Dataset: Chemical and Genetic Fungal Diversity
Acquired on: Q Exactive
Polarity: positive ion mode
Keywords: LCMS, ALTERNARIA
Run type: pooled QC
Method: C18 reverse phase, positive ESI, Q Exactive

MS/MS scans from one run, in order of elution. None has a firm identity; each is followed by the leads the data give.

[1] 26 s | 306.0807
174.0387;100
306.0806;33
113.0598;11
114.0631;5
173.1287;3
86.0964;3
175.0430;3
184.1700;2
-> Likely Guanosine, Nc1nc2c(ncn2C2OC(CO)C(O)C2O)c(=O)[nH]1 or a close isomer (C10H13N5O5, [M+Na]+). Likely class: Purine nucleosides.
Peaks:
- 113.0598 = C6H9O2+
- 174.0387 = C5H5N5NaO+
- 306.0806 = precursor
Possible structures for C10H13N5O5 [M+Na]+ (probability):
- 38% Guanosine, Nc1nc2c(ncn2C2OC(CO)C(O)C2O)c(=O)[nH]1
- 62% none of these

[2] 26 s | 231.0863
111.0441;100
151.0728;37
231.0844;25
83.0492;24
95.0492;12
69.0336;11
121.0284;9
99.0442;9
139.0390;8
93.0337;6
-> Ion C10H15O6+, likely [M+H]+ of C10H14O6; structure open.
Peaks:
- 69.0336 = C4H5O+
- 83.0492 = C5H7O+
- 93.0337 = C6H5O+
- 95.0492 = C6H7O+
- 99.0442 = C5H7O2+
- 111.0441 = C6H7O2+
- 121.0284 = C7H5O2+
- 139.0390 = C7H7O3+ (C3H8O3 lost)
- 231.0844 = precursor
Possible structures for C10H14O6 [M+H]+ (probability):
- 26% CC(=O)OC1COC2C(OC(C)=O)COC12
- 7% CC(=O)OCC1OC(O)C=CC1OC(C)=O
- 7% CC(=O)OC1CC2OCC(O2)C1OC(C)=O
- 6% CC(=O)OC1CC(OC(C)=O)C2OCC1O2
- 3% CC(=O)OC1COC2COC1C2OC(C)=O
- 51% none of these

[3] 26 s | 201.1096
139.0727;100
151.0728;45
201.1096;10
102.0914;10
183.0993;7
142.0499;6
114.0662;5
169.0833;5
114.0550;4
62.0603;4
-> Ion C6H13N6O2+, likely [M+H]+ of C6H12N6O2; structure open. A better scan would help confirm this.
Peaks:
- 114.0662 = C4H8N3O+ (C2H5N3O lost)
- 183.0993 = C6H11N6O+ (H2O lost)
- 201.1096 = precursor
Possible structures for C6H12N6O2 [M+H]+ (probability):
- 17% COCNc1nc(N)nc(NCO)n1
- 83% none of these

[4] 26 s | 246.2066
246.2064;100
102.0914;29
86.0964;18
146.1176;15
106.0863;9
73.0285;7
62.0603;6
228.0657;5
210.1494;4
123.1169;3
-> Best ion formula, uncertain: C13H28NO3+.
Peaks:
- 62.0603 = C2H8NO+
- 73.0285 = C3H5O2+
- 86.0964 = C5H12N+
- 102.0914 = C5H12NO+
- 106.0863 = C4H12NO2+
- 123.1169 = C9H15+
- 146.1176 = C7H16NO2+
- 246.2064 = precursor
Possible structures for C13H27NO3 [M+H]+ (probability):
- 7% CC1(C)CC(O)CC(C)(C)N1CCOCCO (in silico)
- 4% CC(C)(O)CON1C(C)(C)CC(O)CC1(C)C
- 89% none of these

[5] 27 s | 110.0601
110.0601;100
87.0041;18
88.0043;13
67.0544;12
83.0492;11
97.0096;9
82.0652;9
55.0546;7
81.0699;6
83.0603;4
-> Composition C6H8NO+; not identified further. A better scan would help confirm this.

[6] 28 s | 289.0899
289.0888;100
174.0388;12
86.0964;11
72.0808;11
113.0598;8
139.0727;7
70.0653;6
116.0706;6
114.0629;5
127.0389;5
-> Best ion formula, uncertain: C15H14NO5+. What was isolated is the M+1 isotope of that ion.

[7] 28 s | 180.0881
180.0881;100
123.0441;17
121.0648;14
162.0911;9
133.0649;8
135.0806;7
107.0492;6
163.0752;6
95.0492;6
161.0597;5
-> Best ion formula, uncertain: C7H10N5O+. The call may need more than this one scan.

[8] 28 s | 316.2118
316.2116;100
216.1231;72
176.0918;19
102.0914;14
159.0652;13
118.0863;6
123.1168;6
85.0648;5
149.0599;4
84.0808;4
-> Tentatively COC(=O)CCC(=O)OCCN1C(C)(C)CC(O)CC1(C)C (C16H29NO5, [M+H]+).
Peaks:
- 84.0808 = C5H10N+
- 85.0648 = C5H9O+
- 102.0914 = C5H12NO+
- 118.0863 = C5H12NO2+
- 123.1168 = C9H15+
- 149.0599 = C9H9O2+
- 159.0652 = C7H11O4+
- 176.0918 = C7H14NO4+
- 216.1231 = C10H18NO4+
- 316.2116 = precursor
Possible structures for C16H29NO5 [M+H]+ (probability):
- 63% COC(=O)CCC(=O)OCCN1C(C)(C)CC(O)CC1(C)C
- 6% C=C(CC(=O)OC)OOCCN1C(C)(C)CC(O)CC1(C)C
- 3% COC(=O)CCC(=O)OCCN1C(C)(C)CCC(O)C1(C)C
- 28% none of these

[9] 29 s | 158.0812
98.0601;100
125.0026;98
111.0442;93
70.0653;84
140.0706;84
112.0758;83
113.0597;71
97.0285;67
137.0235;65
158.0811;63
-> Ion C7H12NO3+, likely [M+H]+ of C7H11NO3; structure open.
Peaks:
- 70.0653 = C4H8N+ (C3H4O3 lost)
- 97.0285 = C5H5O2+ (C2H7NO lost)
- 98.0601 = C5H8NO+ (C2H4O2 lost)
- 111.0442 = C6H7O2+ (CH5NO lost)
- 112.0758 = C6H10NO+ (CH2O2 lost)
- 113.0597 = C6H9O2+ (CH3NO lost)
- 140.0706 = C7H10NO2+ (H2O lost)
- 158.0811 = precursor

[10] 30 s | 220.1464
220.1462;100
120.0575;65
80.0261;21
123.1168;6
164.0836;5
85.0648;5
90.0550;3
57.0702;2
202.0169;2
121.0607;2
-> Ion C11H23ClNO+, likely [M+H]+ of C11H22ClNO; structure open. Likely class: Piperidines.
Peaks:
- 80.0261 = C2H7ClN+
- 85.0648 = C5H9O+
- 120.0575 = C5H11ClN+
- 123.1168 = C9H15+ (C2H8ClNO lost)
- 164.0836 = C7H15ClNO+ (C4H8 lost)
- 220.1462 = precursor
Possible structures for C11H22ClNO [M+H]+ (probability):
- 18% CC1(C)CC(O)CC(C)(C)N1CCCl (in silico)
- 82% none of these

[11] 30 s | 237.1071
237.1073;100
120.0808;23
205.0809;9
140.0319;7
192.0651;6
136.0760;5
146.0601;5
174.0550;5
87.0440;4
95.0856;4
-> Mass differences fit CH4O to 205.0809. Fragments with one fitting formula: 136.0760 C8H10NO+, 120.0808 C8H10N+, 95.0856 C7H11+, 87.0440 C4H7O2+. No formula scored well. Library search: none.

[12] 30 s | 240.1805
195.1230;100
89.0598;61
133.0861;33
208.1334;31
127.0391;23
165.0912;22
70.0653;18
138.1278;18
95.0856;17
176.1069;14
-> Ion C10H26NO5+, likely [M+NH4]+ of C10H22O5; structure open. A better scan would help confirm this.
Peaks:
- 89.0598 = C4H9O2+
- 95.0856 = C7H11+
- 195.1230 = C8H19O5+ (C2H7N lost)
Possible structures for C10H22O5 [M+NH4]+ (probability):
- 14% 3,6,9,12-Tetraoxatetradecan-1-ol, CCOCCOCCOCCOCCO
- 86% none of these

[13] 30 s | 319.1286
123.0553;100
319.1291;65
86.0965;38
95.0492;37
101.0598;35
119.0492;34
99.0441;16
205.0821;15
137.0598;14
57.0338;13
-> Best ion formula, uncertain: C16H19N2O5+. This ion alone may not settle the call.
Peaks:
- 57.0338 = C3H5O+
- 86.0965 = C5H12N+
- 95.0492 = C6H7O+
- 99.0441 = C5H7O2+
- 101.0598 = C5H9O2+
- 119.0492 = C8H7O+
- 123.0553 = C6H7N2O+
- 137.0598 = C8H9O2+
- 205.0821 = C7H13N2O5+
- 319.1291 = precursor

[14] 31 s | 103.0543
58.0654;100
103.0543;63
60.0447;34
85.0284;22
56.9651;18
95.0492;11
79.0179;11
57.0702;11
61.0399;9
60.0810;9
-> Best ion formula, uncertain: C8H7+. The call may need more than this one scan. Some main peaks are unassigned, so the spectrum may be mixed.

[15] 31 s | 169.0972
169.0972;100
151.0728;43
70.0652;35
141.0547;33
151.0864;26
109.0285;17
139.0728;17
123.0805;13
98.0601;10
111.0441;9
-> Best ion formula, uncertain: C8H13N2O2+.
Peaks:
- 70.0652 = C4H8N+ (C4H5NO2 lost)
- 98.0601 = C5H8NO+ (C3H5NO lost)
- 109.0285 = C6H5O2+ (C2H8N2 lost)
- 111.0441 = C6H7O2+ (C2H6N2 lost)
- 151.0864 = C8H11N2O+ (H2O lost)
- 169.0972 = precursor

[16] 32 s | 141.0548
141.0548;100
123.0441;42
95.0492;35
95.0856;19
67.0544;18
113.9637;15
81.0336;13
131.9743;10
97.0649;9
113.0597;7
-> Ion C7H9O3+, likely [M+H]+ of C7H8O3; structure open.
Peaks:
- 67.0544 = C5H7+ (C2H2O3 lost)
- 81.0336 = C5H5O+ (C2H4O2 lost)
- 95.0492 = C6H7O+ (CH2O2 lost)
- 97.0649 = C6H9O+ (CO2 lost)
- 113.0597 = C6H9O2+ (CO lost)
- 123.0441 = C7H7O2+ (H2O lost)
- 141.0548 = precursor
Possible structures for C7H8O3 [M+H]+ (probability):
- 11% 3-(furan-2-yl)propanoic acid, O=C(O)CCc1ccco1
- 89% none of these

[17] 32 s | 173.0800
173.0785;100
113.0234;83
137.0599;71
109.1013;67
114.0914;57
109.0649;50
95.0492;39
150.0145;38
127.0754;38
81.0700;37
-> Mass differences fit 2 H2O to 137.0599, CH2O2 to 127.0754, CH2O2 + H2O to 109.0649. Fragments with one fitting formula: 127.0754 C7H11O2+, 113.0234 C5H5O3+, 109.0649 C7H9O+, 95.0492 C6H7O+, 81.0700 C6H9+. No formula scored well. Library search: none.

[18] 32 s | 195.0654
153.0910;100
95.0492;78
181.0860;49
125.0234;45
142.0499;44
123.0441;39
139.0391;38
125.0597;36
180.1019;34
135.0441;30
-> Ion C10H11O4+, likely [M+H]+ of C10H10O4; structure open.
Peaks:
- 95.0492 = C6H7O+
- 123.0441 = C7H7O2+ (C3H4O2 lost)
- 125.0234 = C6H5O3+ (C4H6O lost)
- 125.0597 = C7H9O2+ (C3H2O2 lost)
- 135.0441 = C8H7O2+ (C2H4O2 lost)
- 139.0391 = C7H7O3+ (C3H4O lost)

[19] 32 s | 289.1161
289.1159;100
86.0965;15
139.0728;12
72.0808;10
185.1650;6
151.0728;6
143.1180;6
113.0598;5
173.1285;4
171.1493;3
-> Ion C13H18N2NaO4+, likely [M+Na]+ of C13H18N2O4; structure open. This ion alone may not settle the call.
Peaks:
- 72.0808 = C4H10N+
- 86.0965 = C5H12N+
- 113.0598 = C6H9O2+
- 139.0728 = C6H12NaO2+
- 143.1180 = C7H15N2O+
- 151.0728 = C7H12NaO2+
- 289.1159 = precursor

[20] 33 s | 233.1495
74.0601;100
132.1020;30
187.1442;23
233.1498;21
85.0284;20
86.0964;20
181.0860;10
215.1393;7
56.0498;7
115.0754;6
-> Ion C10H21N2O4+, likely [M+H]+ of C10H20N2O4; structure open. Likely class: Carboxylic acids and derivatives.
Peaks:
- 56.0498 = C3H6N+
- 74.0601 = C3H8NO+
- 85.0284 = C4H5O2+
- 86.0964 = C5H12N+
- 115.0754 = C6H11O2+
- 132.1020 = C6H14NO2+
- 187.1442 = C9H19N2O2+ (CH2O2 lost)
- 215.1393 = C10H19N2O3+ (H2O lost)
- 233.1498 = precursor
Possible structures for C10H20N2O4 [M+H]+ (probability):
- 30% Threonylleucine, CC(C)CC(NC(=O)C(N)C(C)O)C(=O)O
- 10% Thr-Ile, CCC(C)C(NC(=O)C(N)C(C)O)C(=O)O
- 60% none of these

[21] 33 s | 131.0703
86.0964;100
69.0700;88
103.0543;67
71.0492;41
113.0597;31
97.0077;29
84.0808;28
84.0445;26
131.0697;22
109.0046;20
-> Mass differences fit H2O to 113.0597, C2H4O2 to 71.0492. Fragments with one fitting formula: 113.0597 C6H9O2+, 84.0445 C4H6NO+, 71.0492 C4H7O+, 69.0700 C5H9+. No formula scored well. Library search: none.

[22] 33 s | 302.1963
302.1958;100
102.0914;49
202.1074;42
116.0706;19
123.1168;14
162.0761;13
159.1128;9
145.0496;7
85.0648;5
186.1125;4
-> Tentatively CC1(C)CC(O)CC(C)(C)N1CCOC(=O)CCC(=O)O or a related isomer (C15H27NO5, [M+H]+).
Peaks:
- 85.0648 = C5H9O+
- 102.0914 = C5H12NO+
- 116.0706 = C5H10NO2+
- 123.1168 = C9H15+
- 145.0496 = C6H9O4+
- 162.0761 = C6H12NO4+
- 186.1125 = C9H16NO3+
- 202.1074 = C9H16NO4+
- 302.1958 = precursor
Possible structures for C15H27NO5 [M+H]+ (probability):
- 35% CC1(C)CC(O)CC(C)(C)N1CCOC(=O)CCC(=O)O
- 5% CC1(C)CC(OC(=O)CCC(=O)O)CC(C)(C)N1CCO
- 3% CC1(C)CC(O)CC(C)(C)N1CCOC(=O)CCOC=O
- 57% none of these

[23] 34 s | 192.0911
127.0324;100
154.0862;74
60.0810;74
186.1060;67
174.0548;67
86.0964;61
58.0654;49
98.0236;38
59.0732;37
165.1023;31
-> Fragments with one fitting formula: 86.0964 C5H12N+, 60.0810 C3H10N+, 58.0654 C3H8N+. No formula scored well. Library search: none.

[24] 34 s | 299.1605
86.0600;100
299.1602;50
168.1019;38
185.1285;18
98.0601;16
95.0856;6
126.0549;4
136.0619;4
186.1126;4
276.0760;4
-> Best ion formula, uncertain: C14H23N2O5+.
Peaks:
- 86.0600 = C4H8NO+
- 95.0856 = C7H11+
- 98.0601 = C5H8NO+
- 126.0549 = C6H8NO2+
- 168.1019 = C9H14NO2+
- 185.1285 = C9H17N2O2+
- 186.1126 = C9H16NO3+
- 299.1602 = precursor

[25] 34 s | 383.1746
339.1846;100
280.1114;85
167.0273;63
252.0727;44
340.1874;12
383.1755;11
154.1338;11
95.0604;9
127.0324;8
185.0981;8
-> Mass differences fit CO2 to 339.1846. Fragments with one fitting formula: 154.1338 C8H16N3+, 95.0604 C5H7N2+. Ranked ion formulas (unconfirmed): C17H27N4O4S+ 0.13. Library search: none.

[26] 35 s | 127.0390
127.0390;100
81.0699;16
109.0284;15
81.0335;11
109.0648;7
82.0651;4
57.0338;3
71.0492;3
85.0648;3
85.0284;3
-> Mass differences fit H2O to 109.0284, C2H2O to 85.0284, CH2O2 to 81.0335. Fragments with one fitting formula: 109.0284 C6H5O2+, 85.0284 C4H5O2+, 81.0335 C5H5O+, 71.0492 C4H7O+, 57.0338 C3H5O+. No formula scored well. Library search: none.

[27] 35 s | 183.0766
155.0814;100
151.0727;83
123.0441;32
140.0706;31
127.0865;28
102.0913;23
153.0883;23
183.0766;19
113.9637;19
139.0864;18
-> Best ion formula, uncertain: C8H11N2O3+.
Peaks:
- 123.0441 = C7H7O2+ (CH4N2O lost)
- 127.0865 = C6H11N2O+ (C2O2 lost)
- 139.0864 = C7H11N2O+ (CO2 lost)
- 140.0706 = C7H10NO2+ (HNCO lost)
- 155.0814 = C7H11N2O2+ (CO lost)
- 183.0766 = precursor

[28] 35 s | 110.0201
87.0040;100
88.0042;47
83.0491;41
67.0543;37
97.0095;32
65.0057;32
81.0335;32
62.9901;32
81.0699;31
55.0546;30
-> No formula scored well. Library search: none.

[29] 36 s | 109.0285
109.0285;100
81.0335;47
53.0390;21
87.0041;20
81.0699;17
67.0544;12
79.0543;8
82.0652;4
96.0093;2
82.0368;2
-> Tentatively 5-Hydroxymethyl-2-furancarboxaldehyde, O=Cc1ccc(CO)o1 or a related isomer (C6H6O3, [M+H-H2O]+).
Peaks:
- 53.0390 = C4H5+ (C2O2 lost)
- 81.0335 = C5H5O+ (CO lost)
- 109.0285 = precursor
Possible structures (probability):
- 27% 5-Hydroxymethyl-2-furancarboxaldehyde, O=Cc1ccc(CO)o1 as [M+H-H2O]+
- 4% 1,4-benzoquinone, O=C1C=CC(=O)C=C1 as [M+H]+
- 69% none of these

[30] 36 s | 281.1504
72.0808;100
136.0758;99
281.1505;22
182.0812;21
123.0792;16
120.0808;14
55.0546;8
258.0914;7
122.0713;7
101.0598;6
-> Likely Val-Tyr, CC(C)C(N)C(=O)NC(Cc1ccc(O)cc1)C(=O)O or a close isomer (C14H20N2O4, [M+H]+). Likely class: Carboxylic acids and derivatives.
Peaks:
- 55.0546 = C4H7+
- 72.0808 = C4H10N+
- 101.0598 = C5H9O2+
- 120.0808 = C8H10N+
- 136.0758 = C8H10NO+
- 182.0812 = C9H12NO3+ (C5H9NO lost)
- 281.1505 = precursor
Possible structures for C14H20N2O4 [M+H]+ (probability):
- 83% Val-Tyr, CC(C)C(N)C(=O)NC(Cc1ccc(O)cc1)C(=O)O
- 17% none of these
